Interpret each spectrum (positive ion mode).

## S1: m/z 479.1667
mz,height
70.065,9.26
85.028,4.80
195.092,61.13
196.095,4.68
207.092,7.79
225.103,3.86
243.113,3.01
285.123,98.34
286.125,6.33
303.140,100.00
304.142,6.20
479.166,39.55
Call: Likely formula C22H26N2O10 ([M+H]+, ion C22H27N2O10+). It comes off at 2.1 min.
Possible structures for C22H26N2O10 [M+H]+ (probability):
  14% O=C(O)C1OC(OC(CC(O)C(O)CO)c2nccc3c2[nH]c2ccccc23)C(O)C(O)C1O (in silico)
  6% O=C(O)C1OC(OC(CC(O)c2nccc3c2[nH]c2ccccc23)C(O)CO)C(O)C(O)C1O (in silico)
  80% other
Peak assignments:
  479.166 = precursor
  285.123 = C16H17N2O3+
  207.092 = C14H11N2+
  195.092 = C13H11N2+
  85.028 = C4H5O2+
  70.065 = C4H8N+

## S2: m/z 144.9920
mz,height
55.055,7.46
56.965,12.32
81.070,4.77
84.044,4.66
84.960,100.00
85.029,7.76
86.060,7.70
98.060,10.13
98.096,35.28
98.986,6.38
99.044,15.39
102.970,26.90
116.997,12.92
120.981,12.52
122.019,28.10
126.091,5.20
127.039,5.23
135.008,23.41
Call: Likely inorganic or metal-containing ion. It comes off at 2.2 min.

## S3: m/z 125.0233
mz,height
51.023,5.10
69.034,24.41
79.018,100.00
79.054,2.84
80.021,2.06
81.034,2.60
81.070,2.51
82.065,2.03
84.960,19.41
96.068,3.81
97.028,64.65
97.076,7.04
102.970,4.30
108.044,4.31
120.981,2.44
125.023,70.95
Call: Likely formula C6H4O3 ([M+H]+, ion C6H5O3+). It comes off at 2.2 min.
Possible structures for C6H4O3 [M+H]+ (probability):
  12% 2,5-Furandicarboxaldehyde, O=Cc1ccc(C=O)o1
  4% 6-oxopyran-3-carbaldehyde, O=Cc1ccc(=O)oc1
  4% 2-(5-oxofuran-2-ylidene)acetaldehyde, O=CC=C1C=CC(=O)O1
  3% 7,8-dioxabicyclo[4.2.0]octa-1,3,5-trien-2-ol, Oc1cccc2ooc12
  77% other
Peak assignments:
  125.023 = precursor
  97.028 = C5H5O2+ loss of CO
  79.018 = C5H3O+ loss of CH2O2
  69.034 = C4H5O+ loss of C2O2
  51.023 = C4H3+ loss of C2H2O3

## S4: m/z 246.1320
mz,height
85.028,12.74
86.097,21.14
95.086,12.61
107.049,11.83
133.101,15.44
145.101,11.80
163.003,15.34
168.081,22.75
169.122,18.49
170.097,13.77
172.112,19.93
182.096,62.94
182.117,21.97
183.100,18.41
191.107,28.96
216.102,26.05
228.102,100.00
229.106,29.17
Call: Best ion formula, uncertain: C11H20NO5+. A better scan would help confirm this. Much of the strong signal is not assigned to this ion. It comes off at 2.6 min.

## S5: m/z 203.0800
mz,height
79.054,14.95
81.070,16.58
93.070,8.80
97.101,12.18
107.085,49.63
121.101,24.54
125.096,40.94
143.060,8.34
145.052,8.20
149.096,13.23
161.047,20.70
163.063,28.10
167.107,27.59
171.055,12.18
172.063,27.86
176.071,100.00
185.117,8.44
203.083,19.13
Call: Best ion formula, uncertain: C11H11N2O2+. It comes off at 2.8 min.
Peak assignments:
  203.083 = precursor
  176.071 = C10H10NO2+ loss of HCN
  172.063 = C10H8N2O+•
  171.055 = C10H7N2O+ loss of CH4O
  163.063 = C9H9NO2+•
  161.047 = C9H7NO2+•
  143.060 = C9H7N2+ loss of C2H4O2
  107.085 = C8H11+ loss of C3N2O2
  93.070 = C7H9+
  79.054 = C6H7+

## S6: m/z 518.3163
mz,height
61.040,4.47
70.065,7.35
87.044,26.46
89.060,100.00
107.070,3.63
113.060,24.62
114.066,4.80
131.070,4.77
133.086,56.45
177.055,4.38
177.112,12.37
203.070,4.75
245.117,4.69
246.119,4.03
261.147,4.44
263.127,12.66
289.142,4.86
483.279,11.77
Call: Likely formula C22H44O12 ([M+NH4]+, ion C22H48NO12+). It comes off at 3.1 min.
Possible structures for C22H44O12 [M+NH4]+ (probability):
  17% COC(=O)CCOCCOCCOCCOCCOCCOCCOCCOCCOCCO
  4% O=CCOCCOCCOCCOCCOCCOCCOCCOCCOCCOCCO (in silico)
  79% other
Peak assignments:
  483.279 = C22H43O11+ loss of H2O + NH3
  263.127 = C15H19O4+
  245.117 = C15H17O3+
  203.070 = C12H11O3+
  177.112 = C8H17O4+
  177.055 = C10H9O3+
  133.086 = C6H13O3+
  131.070 = C6H11O3+
  113.060 = C6H9O2+
  89.060 = C4H9O2+
  87.044 = C4H7O2+

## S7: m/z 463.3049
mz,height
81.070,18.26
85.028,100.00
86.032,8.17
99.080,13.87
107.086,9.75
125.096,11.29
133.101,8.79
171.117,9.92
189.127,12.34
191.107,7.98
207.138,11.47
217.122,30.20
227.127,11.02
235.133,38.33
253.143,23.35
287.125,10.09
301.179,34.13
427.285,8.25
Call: [M+H-H2O]+ of C27H44O7; a weak lead is Ecdysterone, CC(C)(O)CCC(O)C(C)(O)C1CCC2(O)C3=CC(=O)C4CC(O)C(O)CC4(C)C3CCC12C or something close to it. Likely class: Steroids and steroid derivatives. It comes off at 3.1 min.
Possible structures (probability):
  4% Ecdysterone, CC(C)(O)CCC(O)C(C)(O)C1CCC2(O)C3=CC(=O)C4CC(O)C(O)CC4(C)C3CCC12C as [M+H-H2O]+
  4% shidasterone, CC1(C)CCC(C(C)(O)C2CCC3(O)C4=CC(=O)C5CC(O)C(O)CC5(C)C4CCC23C)O1 as [M+H]+
  3% CC(C)=CCC(O)C(C)(O)C1CCC2(O)C3=CC(=O)C4CC(O)C(O)CC4(C)C3CCC12C as [M+H]+
  89% other
Peak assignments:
  427.285 = C27H39O4+ loss of 2 H2O
  301.179 = C19H25O3+
  253.143 = C14H21O4+
  235.133 = C14H19O3+
  227.127 = C12H19O4+
  217.122 = C14H17O2+
  207.138 = C13H19O2+
  191.107 = C12H15O2+
  189.127 = C13H17O+
  171.117 = C13H15+
  133.101 = C10H13+
  125.096 = C8H13O+
  107.086 = C8H11+
  99.080 = C6H11O+
  85.028 = C4H5O2+
  81.070 = C6H9+

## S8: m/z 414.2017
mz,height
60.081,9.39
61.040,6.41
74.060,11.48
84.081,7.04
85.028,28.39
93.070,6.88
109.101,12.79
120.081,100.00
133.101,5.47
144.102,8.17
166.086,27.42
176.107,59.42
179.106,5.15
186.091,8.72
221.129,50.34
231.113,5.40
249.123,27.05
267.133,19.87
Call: Likely Phe-Thr-Phe, CC(O)C(NC(=O)C(N)Cc1ccccc1)C(=O)NC(Cc1ccccc1)C(=O)O or a close isomer (C22H27N3O5, [M+H]+). Likely class: Polypeptides. It comes off at 3.1 min.
Possible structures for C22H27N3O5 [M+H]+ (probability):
  72% Phe-Thr-Phe, CC(O)C(NC(=O)C(N)Cc1ccccc1)C(=O)NC(Cc1ccccc1)C(=O)O
  28% other
Peak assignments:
  267.133 = C13H19N2O4+
  249.123 = C13H17N2O3+
  231.113 = C13H15N2O2+
  221.129 = C12H17N2O2+
  186.091 = C12H12NO+
  179.106 = C11H15O2+
  176.107 = C11H14NO+
  166.086 = C9H12NO2+
  144.102 = C7H14NO2+
  133.101 = C10H13+
  120.081 = C8H10N+
  109.101 = C8H13+
  93.070 = C7H9+
  85.028 = C4H5O2+
  84.081 = C5H10N+
  74.060 = C3H8NO+
  60.081 = C3H10N+

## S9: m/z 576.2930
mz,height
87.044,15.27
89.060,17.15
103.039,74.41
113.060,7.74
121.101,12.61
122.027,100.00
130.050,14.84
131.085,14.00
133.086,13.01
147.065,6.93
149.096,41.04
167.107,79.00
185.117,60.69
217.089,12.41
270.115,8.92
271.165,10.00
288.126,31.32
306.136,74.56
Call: Small ions: 149.096 C10H13O+, 133.086 C6H13O3+, 131.085 C10H11+, 130.050 C5H8NO3+, 121.101 C9H13+, 113.060 C6H9O2+, 103.039 C4H7O3+, 89.060 C4H9O2+, 87.044 C4H7O2+. It comes off at 3.2 min.

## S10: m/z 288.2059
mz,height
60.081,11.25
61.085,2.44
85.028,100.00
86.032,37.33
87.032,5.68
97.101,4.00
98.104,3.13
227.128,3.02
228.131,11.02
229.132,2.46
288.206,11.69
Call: Small ions: 85.028 C4H5O2+, 60.081 C3H10N+. It comes off at 3.4 min.

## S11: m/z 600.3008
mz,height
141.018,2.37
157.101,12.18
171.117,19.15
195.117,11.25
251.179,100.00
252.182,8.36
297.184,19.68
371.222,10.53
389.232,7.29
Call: Best ion formula, uncertain: C29H46NO12+. It comes off at 3.4 min.
Peak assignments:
  389.232 = C23H33O5+
  371.222 = C23H31O4+
  297.184 = C20H25O2+
  251.179 = C19H23+
  195.117 = C15H15+
  171.117 = C13H15+
  157.101 = C12H13+

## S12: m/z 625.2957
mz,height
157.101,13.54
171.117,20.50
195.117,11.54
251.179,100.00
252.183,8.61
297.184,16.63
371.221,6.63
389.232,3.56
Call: Tentative formulas, best first: C30H45N2O12+ (score 0.27, explains 100%). Small ions: 171.117 C13H15+, 157.101 C12H13+. It comes off at 3.4 min.

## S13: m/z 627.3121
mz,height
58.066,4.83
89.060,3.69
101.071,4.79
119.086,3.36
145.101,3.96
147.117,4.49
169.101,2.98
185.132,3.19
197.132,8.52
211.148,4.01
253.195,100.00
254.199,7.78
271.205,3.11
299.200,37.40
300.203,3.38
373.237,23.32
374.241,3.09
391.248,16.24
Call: Best ion formula, uncertain: C30H47N2O12+. It comes off at 3.5 min.
Peak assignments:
  391.248 = C23H35O5+
  373.237 = C23H33O4+
  299.200 = C20H27O2+
  253.195 = C19H25+
  211.148 = C16H19+
  197.132 = C15H17+
  147.117 = C11H15+
  101.071 = C4H9N2O+
  58.066 = C3H8N+

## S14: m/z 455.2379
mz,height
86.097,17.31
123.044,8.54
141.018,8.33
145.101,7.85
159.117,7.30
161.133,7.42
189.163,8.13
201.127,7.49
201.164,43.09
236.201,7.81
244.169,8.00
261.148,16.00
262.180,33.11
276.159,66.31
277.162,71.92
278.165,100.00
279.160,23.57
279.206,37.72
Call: Losses from the precursor: C6H8O6 to 279.206. Small ions: 161.133 C12H17+, 159.117 C12H15+, 145.101 C11H13+, 123.044 C7H7O2+, 86.097 C5H12N+. It comes off at 3.5 min.

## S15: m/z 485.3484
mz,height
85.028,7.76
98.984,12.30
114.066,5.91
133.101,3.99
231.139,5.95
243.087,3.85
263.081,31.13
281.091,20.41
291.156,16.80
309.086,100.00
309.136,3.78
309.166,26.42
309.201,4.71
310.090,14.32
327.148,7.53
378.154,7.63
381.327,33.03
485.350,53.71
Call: Small ions: 114.066 C4H8N3O+, 85.028 C4H5O2+. It comes off at 3.6 min.

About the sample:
Organism: Homo sapiens
Acquired on: Q Exactive
Preparation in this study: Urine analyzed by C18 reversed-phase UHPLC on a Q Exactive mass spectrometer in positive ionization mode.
This injection: material: urine; method: C18 RP-UHPLC positive mode, Q Exactive; clinical group: healthy
Project: SEED Grants - - Urine
